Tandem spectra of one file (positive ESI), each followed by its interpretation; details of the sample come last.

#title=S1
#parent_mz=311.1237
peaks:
    119.0859=17 = C9H11+
    124.0760=24 = C7H10NO+
    131.0856=30 = C10H11+
    149.0958=18 = C10H13O+
    220.0966=18 = C12H14NO3+ loss of C2H5NO3
    248.1280=17
    265.1176=24
    266.1388=20
    275.1394=19
    293.1134=56 = C14H17N2O5+ loss of H2O
    293.1501=63
    294.0974=28 = C14H16NO6+ loss of NH3
    294.1342=32
    311.1241=100 = C14H19N2O6+ (precursor)
Assignment: The ion is C14H19N2O6+. (p = 1.00). RT 190 s.

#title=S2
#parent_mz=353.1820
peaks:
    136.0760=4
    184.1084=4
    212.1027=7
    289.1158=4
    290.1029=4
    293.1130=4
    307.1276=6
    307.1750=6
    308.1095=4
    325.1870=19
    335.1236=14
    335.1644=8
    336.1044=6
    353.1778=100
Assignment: Neutral losses: CO to 325.1870. Low-mass fragments fit 136.0760 C8H10NO+. Possible markers: 136.0760 (tyrosine immonium). No formula scored well. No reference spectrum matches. RT 196 s.

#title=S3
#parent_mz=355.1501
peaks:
    70.0659=20 = C4H8N+
    206.0821=15 = C11H12NO3+
    262.1076=15 = C14H16NO4+ loss of C2H7NO3
    264.0871=15 = C13H14NO5+ loss of C3H9NO2
    278.1027=17 = C14H16NO5+ loss of C2H7NO2
    309.1436=22
    319.1249=17
    320.1141=22 = C16H18NO6+ loss of H2O + NH3
    337.1003=24
    337.1393=50 = C16H21N2O6+ loss of H2O
    337.1808=18
    338.0876=16
    338.1237=34 = C16H20NO7+ loss of NH3
    355.1511=100 = C16H23N2O7+ (precursor)
Assignment: Best ion formula, uncertain: C16H23N2O7+. (p = 0.72). RT 206 s.

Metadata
Source given for the study: environmental samples
This injection: material: algae extract 15% in marine DOM; method: laboratory 12; extract: PPL solid-phase extraction
Project: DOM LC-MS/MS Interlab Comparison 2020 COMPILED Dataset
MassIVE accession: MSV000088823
